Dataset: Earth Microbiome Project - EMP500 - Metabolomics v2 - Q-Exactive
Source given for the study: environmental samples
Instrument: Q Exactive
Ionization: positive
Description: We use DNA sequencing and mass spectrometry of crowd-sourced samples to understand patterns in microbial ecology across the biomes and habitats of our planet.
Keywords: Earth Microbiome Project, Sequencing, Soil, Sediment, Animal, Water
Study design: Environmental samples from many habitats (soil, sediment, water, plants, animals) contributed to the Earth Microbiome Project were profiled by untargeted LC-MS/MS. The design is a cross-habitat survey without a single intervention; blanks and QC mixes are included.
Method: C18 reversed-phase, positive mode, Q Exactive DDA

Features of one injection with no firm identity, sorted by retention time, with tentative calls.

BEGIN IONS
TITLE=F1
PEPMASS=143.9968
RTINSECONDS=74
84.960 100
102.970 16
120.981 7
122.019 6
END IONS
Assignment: Likely inorganic or metal-containing ion. Estimated probability 0.80.

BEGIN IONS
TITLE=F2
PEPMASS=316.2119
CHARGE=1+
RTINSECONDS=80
50.920 4
84.081 8 C5H10N+
85.065 8 C5H9O+
88.043 4
94.092 4
102.091 9 C5H12NO+
123.117 5 C9H15+ loss of C7H15NO5
159.066 28 C7H11O4+ loss of C9H19NO
168.791 5
176.093 26 C7H14NO4+ loss of C9H16O
176.104 5
205.094 5
216.123 100 C10H18NO4+ loss of C6H12O
316.212 89 precursor
END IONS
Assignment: Tentatively COC(=O)CCC(=O)OCCN1C(C)(C)CC(O)CC1(C)C (C16H29NO5, [M+H]+). Estimated probability 0.64.
Possible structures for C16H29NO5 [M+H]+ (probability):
  COC(=O)CCC(=O)OCCN1C(C)(C)CC(O)CC1(C)C, p=0.64
  C=C(CC(=O)OC)OOCCN1C(C)(C)CC(O)CC1(C)C, p=0.06
  COC(=O)CCC(=O)OCCN1C(C)(C)CCC(O)C1(C)C, p=0.03
  none of these, p=0.27

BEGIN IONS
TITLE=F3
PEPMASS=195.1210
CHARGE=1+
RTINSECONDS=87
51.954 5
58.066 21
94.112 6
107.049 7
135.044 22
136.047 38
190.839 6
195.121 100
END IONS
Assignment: Composition C11H16NO2+; not identified further. What was isolated is the M+1 isotope of that ion.
